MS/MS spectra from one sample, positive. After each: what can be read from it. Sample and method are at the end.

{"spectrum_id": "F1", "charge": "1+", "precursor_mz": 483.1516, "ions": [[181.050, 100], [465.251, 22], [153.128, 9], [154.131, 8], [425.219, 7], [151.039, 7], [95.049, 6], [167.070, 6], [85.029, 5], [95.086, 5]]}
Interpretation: C22H27O12+; most likely C22H26O12 as [M+H]+. No structure assigned. Estimated probability 0.95. Elutes at 2.9 min.
Ranked candidates for C22H26O12 [M+H]+: 4-Hydroxy-2-methoxyphenol 1-O-(6-O-syringoyl)glucoside, COc1cc(O)ccc1OC1OC(COC(=O)c2cc(OC)c(O)c(OC)c2)C(O)C(O)C1O (13%); COc1cc(OC2OC(COC(=O)c3cc(OC)c(O)c(OC)c3)C(O)C(O)C2O)ccc1O (11%); something else (76%)

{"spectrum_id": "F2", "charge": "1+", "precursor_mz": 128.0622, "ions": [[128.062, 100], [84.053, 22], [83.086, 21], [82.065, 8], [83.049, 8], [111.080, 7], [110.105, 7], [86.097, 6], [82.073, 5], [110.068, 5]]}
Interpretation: No confident formula. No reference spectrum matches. Elutes at 3.2 min.

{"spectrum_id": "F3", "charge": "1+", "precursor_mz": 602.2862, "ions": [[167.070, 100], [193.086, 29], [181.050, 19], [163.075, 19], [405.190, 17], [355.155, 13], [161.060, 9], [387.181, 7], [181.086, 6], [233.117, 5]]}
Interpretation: Candidate ion formulas, none certain: C34H40N3O7+ (100% of fragment height). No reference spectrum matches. Elutes at 2.8 min.

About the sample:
Source given for the study: Homo sapiens
Acquired on: Q Exactive
Sample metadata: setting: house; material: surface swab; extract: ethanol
Study: Homechem LCMS data
